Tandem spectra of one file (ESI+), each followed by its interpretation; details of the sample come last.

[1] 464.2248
132.066   100 "C5H10NO3+"
143.118   11 "C7H15N2O+"
185.129   34 "C9H17N2O2+"
188.071   11 "C11H10NO2+"
205.098   4 "C11H13N2O2+"
213.124   19 "C10H17N2O3+"
221.129   5 "C12H17N2O2+"
245.150   4 "C11H21N2O4+"
269.150   17 "C13H21N2O4+"
287.160   6 "C13H23N2O5+"
C19H34N3O10+; most likely C19H33N3O10 as [M+H]+. No structure assigned. Estimated probability 0.89. RT = 1.0 min

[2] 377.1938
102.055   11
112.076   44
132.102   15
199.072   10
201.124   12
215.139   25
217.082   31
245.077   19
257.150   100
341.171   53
Low-mass fragments fit 132.102 C6H14NO2+, 112.076 C6H10NO+, 102.055 C4H8NO2+. RT = 1.1 min

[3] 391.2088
115.087   14 "C5H11N2O+"
116.071   48 "C5H10NO2+"
128.107   90 "C7H14NO+"
149.024   8 "C8H5O3+"
229.155   21 "C11H21N2O3+"
230.139   12 "C11H20NO4+"
271.166   100 "C13H23N2O4+"
272.169   10
307.166   29 "C16H23N2O4+ (loss of CH8O4)"
355.187   18 "C17H27N2O6+ (loss of 2 H2O)"
Ion formula probably C17H31N2O8+. This scan alone may not settle the call. Estimated probability 0.67. RT = 1.6 min

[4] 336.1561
120.081   32
132.066   100 "C5H10NO3+"
177.102   43 "C10H13N2O+"
189.087   92 "C7H13N2O4+"
231.113   5 "C13H15N2O2+"
233.129   7 "C13H17N2O2+"
261.124   8 "C14H17N2O3+ (loss of C2H5NO2)"
273.076   5
277.118   5 "C14H17N2O4+ (loss of C2H5NO)"
336.158   7 "C16H22N3O5+ precursor"
Ion formula probably C16H22N3O5+. The call may need more than this one scan. Estimated probability 0.60. RT = 1.2 min

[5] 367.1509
144.081   10 "C10H10N+"
156.082   9 "C11H10N+"
188.071   51 "C11H10NO2+"
218.066   10 "C8H12NO6+"
229.098   100 "C13H13N2O2+"
258.113   21 "C15H16NO3+"
276.123   20 "C15H18NO4+ (loss of C2H5NO3)"
331.129   22 "C17H19N2O5+ (loss of 2 H2O)"
332.114   46 "C17H18NO6+ (loss of H2O + NH3)"
349.140   25 "C17H21N2O6+ (loss of H2O)"
Likely 1-beta-D-Glucopyranosyl-L-tryptophan, NC(Cc1cn(C2OC(CO)C(O)C(O)C2O)c2ccccc12)C(=O)O or a close isomer (C17H22N2O7, [M+H]+). Estimated probability 0.84. RT = 1.0 min.
Possible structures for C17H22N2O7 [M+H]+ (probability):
  Tryptophan 2-C-mannoside, NC(Cc1c(C2OC(CO)C(O)C(O)C2O)[nH]c2ccccc12)C(=O)O, p=30%
  1-beta-D-Glucopyranosyl-L-tryptophan, NC(Cc1cn(C2OC(CO)C(O)C(O)C2O)c2ccccc12)C(=O)O, p=22%
  O=C(O)C1Cc2c([nH]c3ccccc23)C(C(O)C(O)C(O)C(O)CO)N1, p=3%
  something else, p=45%

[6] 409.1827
132.102   47 "C6H14NO2+"
201.124   68 "C9H17N2O3+"
212.092   51 "C10H14NO4+"
229.119   68 "C10H17N2O4+"
234.124   21
243.134   35 "C11H19N2O4+"
247.129   100 "C10H19N2O5+"
271.129   20 "C12H19N2O5+"
289.140   75 "C12H21N2O6+"
325.140   47 "C15H21N2O6+ (loss of CH8O4)"
C16H29N2O10+; most likely C16H28N2O10 as [M+H]+. No structure assigned. Estimated probability 0.79. RT = 1.5 min

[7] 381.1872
102.055   18 "C4H8NO2+"
132.102   50 "C6H14NO2+"
173.129   41 "C8H17N2O2+"
197.129   51 "C10H17N2O2+"
201.123   15 "C9H17N2O3+"
219.134   100 "C9H19N2O4+"
243.134   63 "C11H19N2O4+"
261.145   35 "C11H21N2O5+"
267.096   27
297.145   42 "C14H21N2O5+ (loss of CH8O4)"
C15H29N2O9+; most likely C15H28N2O9 as [M+H]+. No structure assigned. Class: Carboxylic acids and derivatives. Estimated probability 0.89. RT = 1.3 min

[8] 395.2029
128.107   100 "C7H14NO+"
162.076   7 "C6H12NO4+"
229.155   13 "C11H21N2O3+"
230.139   5 "C11H20NO4+"
233.150   20 "C10H21N2O4+"
257.150   11 "C12H21N2O4+"
275.160   71 "C12H23N2O5+"
276.164   7
311.160   21 "C15H23N2O5+ (loss of CH8O4)"
359.182   5 "C16H27N2O7+ (loss of 2 H2O)"
Ion formula probably C16H31N2O9+. Another ion of the same compound would help confirm this. Estimated probability 0.63. RT = 1.4 min

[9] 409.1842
112.076   33 "C6H10NO+"
132.102   46 "C6H14NO2+"
201.124   81 "C9H17N2O3+"
212.092   29 "C10H14NO4+"
229.119   83 "C10H17N2O4+"
243.134   57 "C11H19N2O4+"
247.129   100 "C10H19N2O5+"
289.122   56
289.140   97 "C12H21N2O6+"
325.140   65 "C15H21N2O6+ (loss of CH8O4)"
C16H29N2O10+; most likely C16H28N2O10 as [M+H]+. No structure assigned. Estimated probability 0.77. RT = 1.2 min

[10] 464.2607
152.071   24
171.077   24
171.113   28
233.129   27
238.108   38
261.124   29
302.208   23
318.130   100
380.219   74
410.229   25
Precursor loses 3 H2O to 410.229, C6H10O5 to 302.208. Low-mass fragments fit 171.113 C8H15N2O2+, 171.077 C7H11N2O3+, 152.071 C8H10NO2+. Tentative formulas, best first: C20H38N3O9+ 0.36. RT = 1.5 min

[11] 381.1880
102.055   20 "C4H8NO2+"
132.102   53 "C6H14NO2+"
173.129   46 "C8H17N2O2+"
197.129   73 "C10H17N2O2+"
201.124   17 "C9H17N2O3+"
219.134   100 "C9H19N2O4+"
223.108   17
243.134   81 "C11H19N2O4+"
261.145   48 "C11H21N2O5+"
297.145   40 "C14H21N2O5+ (loss of CH8O4)"
C15H29N2O9+; most likely C15H28N2O9 as [M+H]+. No structure assigned. Estimated probability 0.88. RT = 1.1 min

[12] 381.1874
102.055   9 "C4H8NO2+"
132.102   40 "C6H14NO2+"
173.129   33 "C8H17N2O2+"
197.129   26 "C10H17N2O2+"
201.124   13 "C9H17N2O3+"
219.134   100 "C9H19N2O4+"
243.134   36 "C11H19N2O4+"
261.145   21 "C11H21N2O5+"
267.095   7
297.145   42 "C14H21N2O5+ (loss of CH8O4)"
C15H29N2O9+; most likely C15H28N2O9 as [M+H]+. No structure assigned. Class: Carboxylic acids and derivatives. Estimated probability 0.89. RT = 1.4 min

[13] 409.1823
132.102   48 "C6H14NO2+"
201.124   81 "C9H17N2O3+"
212.092   38 "C10H14NO4+"
229.119   53 "C10H17N2O4+"
234.124   58
243.134   57 "C11H19N2O4+"
247.129   99 "C10H19N2O5+"
249.171   45
289.140   100 "C12H21N2O6+"
325.140   53 "C15H21N2O6+ (loss of CH8O4)"
C16H29N2O10+; most likely C16H28N2O10 as [M+H]+. No structure assigned. Estimated probability 0.79. RT = 1.3 min

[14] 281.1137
120.081   100
136.076   39 "C8H10NO+"
165.055   18 "C9H9O3+"
166.087   67 "C9H12NO2+"
182.081   15 "C9H12NO3+ (loss of C4H5NO2)"
217.056   17
218.082   30 "C12H12NO3+ (loss of CH5NO2)"
235.108   75 "C12H15N2O3+ (loss of CH2O2)"
236.092   13 "C12H14NO4+ (loss of CH3NO)"
281.114   16 "C13H17N2O5+ precursor"
Likely Asp-Phe, NC(CC(=O)O)C(=O)NC(Cc1ccccc1)C(=O)O or a close isomer (C13H16N2O5, [M+H]+). Estimated probability 0.82. RT = 1.5 min.
Possible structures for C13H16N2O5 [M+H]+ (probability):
  beta-aspartyl-phenylalanine, NC(CC(=O)NC(Cc1ccccc1)C(=O)O)C(=O)O, p=30%
  Asp-Phe, NC(CC(=O)O)C(=O)NC(Cc1ccccc1)C(=O)O, p=15%
  something else, p=55%

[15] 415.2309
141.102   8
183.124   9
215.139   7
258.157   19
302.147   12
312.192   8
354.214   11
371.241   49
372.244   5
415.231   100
Precursor loses CO2 to 371.241. Low-mass fragments fit 141.102 C7H13N2O+. Tentative formulas, best first: C17H31N6O6+ 0.34. RT = 1.4 min

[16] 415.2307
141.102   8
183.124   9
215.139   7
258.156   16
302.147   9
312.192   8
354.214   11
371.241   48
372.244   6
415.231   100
Precursor loses CO2 to 371.241. Low-mass fragments fit 141.102 C7H13N2O+. Tentative formulas, best first: C17H31N6O6+ 0.48. RT = 1.4 min

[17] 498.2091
120.081   10
132.066   100 "C5H10NO3+"
177.102   9 "C10H13N2O+"
219.113   37 "C12H15N2O2+"
247.108   13 "C13H15N2O3+"
255.113   7 "C15H15N2O2+"
279.134   8 "C14H19N2O4+"
283.108   7
303.134   16 "C16H19N2O4+"
378.167   5 "C18H24N3O6+"
C22H32N3O10+; most likely C22H31N3O10 as [M+H]+. No structure assigned. This scan alone may not settle the call. Estimated probability 0.81. RT = 1.6 min

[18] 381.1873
102.055   19 "C4H8NO2+"
132.102   51 "C6H14NO2+"
173.129   55 "C8H17N2O2+"
197.129   83 "C10H17N2O2+"
201.124   17 "C9H17N2O3+"
219.134   100 "C9H19N2O4+"
223.108   16
243.134   86 "C11H19N2O4+"
261.145   45 "C11H21N2O5+"
297.145   41 "C14H21N2O5+ (loss of CH8O4)"
C15H29N2O9+; most likely C15H28N2O9 as [M+H]+. No structure assigned. Class: Carboxylic acids and derivatives. Estimated probability 0.89. RT = 1.2 min

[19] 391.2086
116.071   11 "C5H10NO2+"
149.024   11 "C8H5O3+"
229.155   21 "C11H21N2O3+"
230.139   25 "C11H20NO4+"
275.139   11 "C15H19N2O3+"
307.166   89 "C16H23N2O4+ (loss of CH8O4)"
308.169   12
355.187   100 "C17H27N2O6+ (loss of 2 H2O)"
356.190   10
373.198   25 "C17H29N2O7+ (loss of H2O)"
Ion formula probably C17H31N2O8+. Estimated probability 0.76. RT = 1.4 min

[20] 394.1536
128.107   9 "C7H14NO+"
197.129   62 "C10H17N2O2+"
198.113   9 "C10H16NO3+"
198.132   9
215.038   11 "C12H8ClN2+"
268.118   15
309.181   11
348.148   69 "C18H23ClN3O2+ (loss of CH2O2)"
376.143   20 "C19H23ClN3O3+ (loss of H2O)"
394.154   100 "C19H25ClN3O4+ precursor"
Ion formula probably C19H25ClN3O4+. Estimated probability 0.57. RT = 1.5 min

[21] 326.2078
126.055   6 "C6H8NO2+"
153.139   11 "C9H17N2+"
181.134   10 "C10H17N2O+"
183.149   8 "C10H19N2O+"
195.113   6 "C10H15N2O2+"
209.129   14 "C11H17N2O2+"
213.124   8 "C10H17N2O3+"
229.155   100 "C11H21N2O3+ (loss of C5H7NO)"
230.159   6
326.208   57 "C16H28N3O4+ precursor"
Tentatively Pro-Pro-Ile, CCC(C)C(NC(=O)C1CCCN1C(=O)C1CCCN1)C(=O)O or a related isomer (C16H27N3O4, [M+H]+). Class: Polypeptides. Estimated probability 0.50. RT = 1.6 min.
Possible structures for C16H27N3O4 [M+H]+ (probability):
  Pro-Ile-Pro, CCC(C)C(NC(=O)C1CCCN1)C(=O)N1CCCC1C(=O)O, p=20%
  Pro-Pro-Ile, CCC(C)C(NC(=O)C1CCCN1C(=O)C1CCCN1)C(=O)O, p=11%
  Pro-Leu-Pro, CC(C)CC(NC(=O)C1CCCN1)C(=O)N1CCCC1C(=O)O, p=8%
  Pro-Pro-Leu, CC(C)CC(NC(=O)C1CCCN1C(=O)C1CCCN1)C(=O)O, p=5%
  something else, p=56%

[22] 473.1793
102.055   43 "C4H8NO2+"
197.092   69 "C9H13N2O3+"
227.103   35 "C10H15N2O4+"
243.113   37 "C14H15N2O2+"
247.108   44 "C13H15N2O3+"
271.108   100
289.119   49 "C15H17N2O4+"
293.114   84 "C14H17N2O5+"
317.114   34
335.124   43 "C16H19N2O6+"
C20H29N2O11+; most likely C20H28N2O11 as [M+H]+. No structure assigned. Estimated probability 0.87. RT = 1.0 min

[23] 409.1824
130.050   27 "C5H8NO3+"
132.102   61 "C6H14NO2+"
201.123   63 "C9H17N2O3+"
212.092   45 "C10H14NO4+"
229.119   76 "C10H17N2O4+"
243.134   43 "C11H19N2O4+"
247.129   100 "C10H19N2O5+"
253.118   27
289.140   87 "C12H21N2O6+"
325.140   53 "C15H21N2O6+ (loss of CH8O4)"
C16H29N2O10+; most likely C16H28N2O10 as [M+H]+. No structure assigned. Estimated probability 0.79. RT = 1.4 min

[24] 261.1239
107.049   10 "C7H7O+"
132.102   11
136.076   38 "C8H10NO+"
147.044   4 "C9H7O2+"
155.082   10 "C7H11N2O2+"
188.107   2 "C12H14NO+ (loss of C2H3NO2)"
197.129   25
233.129   15 "C13H17N2O2+ (loss of CO)"
243.134   11
261.124   100 "C14H17N2O3+ precursor"
Tentatively cyclo(tyrosyl-prolyl), O=C1NC(Cc2ccc(O)cc2)C(=O)N2CCCC12 or a related isomer (C14H16N2O3, [M+H]+). Class: Carboxylic acids and derivatives. Estimated probability 0.50. RT = 1.5 min.
Possible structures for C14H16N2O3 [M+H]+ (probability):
  cyclo(tyrosyl-prolyl), O=C1NC(Cc2ccc(O)cc2)C(=O)N2CCCC12, p=50%
  something else, p=50%

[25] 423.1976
128.107   100 "C7H14NO+"
148.061   14 "C5H10NO4+"
190.071   8 "C7H12NO5+"
257.150   11 "C12H21N2O4+"
261.145   26 "C11H21N2O5+"
285.145   6 "C13H21N2O5+"
303.155   88 "C13H23N2O6+"
304.159   8
339.155   26 "C16H23N2O6+ (loss of CH8O4)"
387.177   5 "C17H27N2O8+ (loss of 2 H2O)"
Tentatively N-Fructosyl isoleucylglutamate, CCC(C)C(NCC1(O)OCC(O)C(O)C1O)C(=O)NC(CCC(=O)O)C(=O)O or a related isomer (C17H30N2O10, [M+H]+). Estimated probability 0.52. RT = 1.1 min

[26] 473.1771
182.081   25 "C9H12NO3+"
197.092   30 "C9H13N2O3+"
243.113   40 "C14H15N2O2+"
247.108   42 "C13H15N2O3+"
271.108   100
289.119   47 "C15H17N2O4+"
293.113   77 "C14H17N2O5+"
317.114   44
335.124   40 "C16H19N2O6+"
389.135   21 "C19H21N2O7+ (loss of CH8O4)"
C20H29N2O11+; most likely C20H28N2O11 as [M+H]+. No structure assigned. Estimated probability 0.89. RT = 1.0 min

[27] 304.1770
129.102   5
130.106   3
172.117   2
217.134   4 "C13H17N2O+ (loss of C2H5N3O)"
244.145   7 "C14H18N3O+ (loss of CH4N2O)"
245.129   50 "C14H17N2O2+ (loss of CH5N3)"
246.132   4
287.150   18 "C15H19N4O2+ (loss of NH3)"
288.154   2
304.177   100 "C15H22N5O2+ precursor"
Tentatively N=C(N)NCCCC1NC(=O)C(Cc2ccccc2)NC1=O or a related isomer (C15H21N5O2, [M+H]+). Class: Carboxylic acids and derivatives. Estimated probability 0.65. RT = 1.3 min.
Possible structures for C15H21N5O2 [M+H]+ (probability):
  N=C(N)NCCCC1NC(=O)C(Cc2ccccc2)NC1=O, p=65%
  something else, p=35%

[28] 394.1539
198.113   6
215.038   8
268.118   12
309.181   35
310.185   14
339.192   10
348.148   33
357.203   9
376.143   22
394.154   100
Precursor loses H2O to 376.143, CH2O2 to 348.148. RT = 1.2 min

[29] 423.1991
128.107   100 "C7H14NO+"
132.102   9 "C6H14NO2+"
148.061   34 "C5H10NO4+"
248.132   11
257.150   11 "C12H21N2O4+"
261.145   51 "C11H21N2O5+"
303.156   92 "C13H23N2O6+"
339.156   53 "C16H23N2O6+ (loss of CH8O4)"
369.166   7 "C17H25N2O7+ (loss of 3 H2O)"
387.178   9 "C17H27N2O8+ (loss of 2 H2O)"
Tentatively N-Fructosyl isoleucylglutamate, CCC(C)C(NCC1(O)OCC(O)C(O)C1O)C(=O)NC(CCC(=O)O)C(=O)O or a related isomer (C17H30N2O10, [M+H]+). Estimated probability 0.52. RT = 1.2 min

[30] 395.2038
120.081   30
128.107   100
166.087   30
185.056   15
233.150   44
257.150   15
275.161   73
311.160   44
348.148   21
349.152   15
Precursor loses C6H10O5 to 233.150. Low-mass fragments fit 128.107 C7H14NO+. Tentative formulas, best first: C17H35N2O4S2+ 0.12. RT = 1.5 min

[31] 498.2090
132.066   49 "C5H10NO3+"
162.092   26 "C10H12NO+"
189.087   100 "C7H13N2O4+"
219.113   15 "C12H15N2O2+"
275.140   11 "C15H19N2O3+"
303.135   19 "C16H19N2O4+"
336.155   14 "C16H22N3O5+"
378.166   44 "C18H24N3O6+"
414.167   11 "C21H24N3O6+ (loss of CH8O4)"
498.213   10 "C22H32N3O10+ precursor"
C22H32N3O10+; most likely C22H31N3O10 as [M+H]+. No structure assigned. Estimated probability 0.88. RT = 1.5 min

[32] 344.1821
169.134   7 "C9H17N2O+"
183.113   9 "C9H15N2O2+"
199.108   99 "C9H15N2O3+"
211.108   9 "C10H15N2O3+"
213.124   9 "C10H17N2O3+"
227.103   100 "C10H15N2O4+"
229.119   57 "C10H17N2O4+"
245.113   9 "C10H17N2O5+ (loss of C5H9NO)"
247.129   17 "C10H19N2O5+ (loss of C5H7NO)"
344.182   36 "C15H26N3O6+ precursor"
Tentatively Pro-Glu-Val, CC(C)C(NC(=O)C(CCC(=O)O)NC(=O)C1CCCN1)C(=O)O or a related isomer (C15H25N3O6, [M+H]+). Class: Carboxylic acids and derivatives. Estimated probability 0.61. RT = 1.0 min.
Possible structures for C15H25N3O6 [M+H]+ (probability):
  Pro-Glu-Val, CC(C)C(NC(=O)C(CCC(=O)O)NC(=O)C1CCCN1)C(=O)O, p=61%
  something else, p=39%

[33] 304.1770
100.076   5 "C5H10NO+"
146.081   8
158.118   6 "C8H16NO2+"
217.134   5 "C13H17N2O+ (loss of C2H5N3O)"
244.145   6 "C14H18N3O+ (loss of CH4N2O)"
245.129   50 "C14H17N2O2+ (loss of CH5N3)"
246.132   3
259.166   5
287.150   18 "C15H19N4O2+ (loss of NH3)"
304.177   100 "C15H22N5O2+ precursor"
Tentatively N=C(N)NCCCC1NC(=O)C(Cc2ccccc2)NC1=O or a related isomer (C15H21N5O2, [M+H]+). Class: Carboxylic acids and derivatives. Estimated probability 0.64. RT = 1.2 min.
Possible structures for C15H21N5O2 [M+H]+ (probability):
  N=C(N)NCCCC1NC(=O)C(Cc2ccccc2)NC1=O, p=64%
  something else, p=36%

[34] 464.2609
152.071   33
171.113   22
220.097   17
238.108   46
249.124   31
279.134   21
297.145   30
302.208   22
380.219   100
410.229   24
Precursor loses 3 H2O to 410.229, C6H10O5 to 302.208. Low-mass fragments fit 171.113 C8H15N2O2+, 152.071 C8H10NO2+. RT = 1.4 min

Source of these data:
Species: Lysinibacillus sp. BK089
MS platform: Q Exactive
Sample metadata: medium: R2A; strain: Lysinibacillus sp. BK089; material: culture supernatant; extract: methanol-water (1:1); method: C18 reverse phase, positive mode, Q Exactive
Project: Populus trees 153 microbial isolates
Repository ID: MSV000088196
